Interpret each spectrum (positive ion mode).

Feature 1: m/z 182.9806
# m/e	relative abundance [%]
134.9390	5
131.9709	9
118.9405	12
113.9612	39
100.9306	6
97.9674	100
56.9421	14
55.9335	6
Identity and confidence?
Likely inorganic or metal-containing ion. Confidence 0.80. It comes off at 7 s.

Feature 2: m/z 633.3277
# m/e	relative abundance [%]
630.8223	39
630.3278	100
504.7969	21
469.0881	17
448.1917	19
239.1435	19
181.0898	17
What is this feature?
Tentative composition C33H46N4NaO7+. This ion alone may not settle the call. It comes off at 238 s.

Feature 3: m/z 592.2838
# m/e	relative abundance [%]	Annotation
575.2816	10
574.2792	19	C29H45NNaO7S+ (H2O lost)
534.2709	13
533.2719	29
532.2705	100	C27H43NNaO6S+ (C2H4O2 lost)
515.2636	5
514.2603	20
486.2357	11
485.2323	23
455.3300	6
454.3318	10	C27H45NNaO3+
435.3051	8
434.3047	34
416.2876	9
413.3225	5
412.3180	13
405.2813	5
394.3097	11
388.2648	6
387.2597	6
375.1600	11
344.1718	6
343.1661	25
256.2126	10
255.2090	47
204.0956	4
196.1349	4
182.1160	6
180.0998	5
165.0896	4
164.1057	4
161.0928	6	C9H14NaO+
133.0861	7
121.0641	8
120.9559	5
89.0579	4
Identity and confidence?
Likely formula C29H47NO8S ([M+Na]+, ion C29H47NNaO8S+). Confidence 0.83. It comes off at 285 s.

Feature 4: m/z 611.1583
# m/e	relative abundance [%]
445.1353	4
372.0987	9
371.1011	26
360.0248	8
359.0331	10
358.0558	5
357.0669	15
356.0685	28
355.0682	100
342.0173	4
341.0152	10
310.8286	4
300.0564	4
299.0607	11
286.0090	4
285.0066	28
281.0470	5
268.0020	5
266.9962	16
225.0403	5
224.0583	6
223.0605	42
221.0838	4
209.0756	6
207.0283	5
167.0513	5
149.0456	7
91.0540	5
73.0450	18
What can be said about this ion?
Likely siloxane background ion. Confidence 0.95. It comes off at 567 s.

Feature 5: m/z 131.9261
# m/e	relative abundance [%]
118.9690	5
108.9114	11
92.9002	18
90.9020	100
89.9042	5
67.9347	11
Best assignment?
Likely inorganic or metal-containing ion. Confidence 0.80. It comes off at 799 s.

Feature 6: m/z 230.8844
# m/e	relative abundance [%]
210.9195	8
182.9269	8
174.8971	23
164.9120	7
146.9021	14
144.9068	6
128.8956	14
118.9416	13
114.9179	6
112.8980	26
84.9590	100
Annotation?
Likely inorganic or metal-containing ion. Confidence 0.80. It comes off at 808 s.

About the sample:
Species: Homo sapiens
Instrument: maXis
Study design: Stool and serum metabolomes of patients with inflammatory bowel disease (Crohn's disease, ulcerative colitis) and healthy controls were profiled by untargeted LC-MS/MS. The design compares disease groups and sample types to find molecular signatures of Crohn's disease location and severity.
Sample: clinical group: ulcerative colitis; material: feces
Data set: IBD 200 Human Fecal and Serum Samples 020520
Keywords: human, fecal, IBD
